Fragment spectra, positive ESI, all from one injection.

Spectrum(spectrumId=1, energy=27.5, precursorMz=951.7377, ions=[(67.055,213,"C5H7+"),(69.070,118,"C5H9+"),(79.055,128,"C6H7+"),(81.070,329,"C6H9+"),(82.074,87),(83.086,142,"C6H11+"),(91.055,104,"C7H7+"),(91.950,200),(93.070,110,"C7H9+"),(95.086,306,"C7H11+"),(96.089,79),(97.102,102,"C7H13+"),(105.071,73,"C8H9+"),(107.086,101,"C8H11+"),(109.102,131,"C8H13+"),(119.086,120,"C9H11+"),(121.102,120,"C9H13+"),(123.117,95,"C9H15+"),(131.087,79,"C10H11+"),(133.102,118,"C10H13+"),(135.118,101,"C10H15+"),(147.118,84,"C11H15+"),(175.149,79,"C13H19+"),(621.482,76),(623.507,74),(647.506,222),(695.507,98,"C45H68NaO4+"),(951.745,999,"C61H100NaO6+ precursor")])
Best ion formula, uncertain: C61H100NaO6+. The spectrum may be mixed. Observed at 1212 s.

Spectrum(spectrumId=2, energy=27.5, precursorMz=970.7852, ions=[(81.070,132,"C6H9+"),(91.055,136,"C7H7+"),(91.950,494),(95.086,117,"C7H11+"),(119.086,107,"C9H11+"),(425.512,110),(545.685,126),(902.732,999,"C58H96NO6+ loss of C5H8")])
The ion is C63H104NO6+. Likely class: Glycerolipids. This scan alone may not settle the call. Estimated probability 0.97. The spectrum may be mixed. Observed at 1212 s.

Spectrum(spectrumId=3, energy=27.5, charge="1+", precursorMz=875.7087, ions=[(81.070,67,"C6H9+"),(83.086,55,"C6H11+"),(89.895,30),(91.952,150),(95.086,50,"C7H11+"),(109.101,38,"C8H13+"),(123.117,40,"C9H15+"),(134.973,32),(272.163,30),(313.276,34,"C19H37O3+"),(452.154,31),(513.140,41),(549.488,81),(571.475,101),(577.514,38,"C35H70NaO4+"),(595.470,38),(597.488,73),(619.473,135,"C39H64NaO4+"),(621.484,63,"C39H66NaO4+"),(647.504,45,"C41H68NaO4+"),(695.893,37),(875.713,999,"C55H96NaO6+ precursor")])
The ion is C55H96NaO6+. Likely class: Glycerolipids. Estimated probability 0.99. Observed at 1211 s.

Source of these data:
Instrument: Thermo Q Exactive Orbitrap
Sample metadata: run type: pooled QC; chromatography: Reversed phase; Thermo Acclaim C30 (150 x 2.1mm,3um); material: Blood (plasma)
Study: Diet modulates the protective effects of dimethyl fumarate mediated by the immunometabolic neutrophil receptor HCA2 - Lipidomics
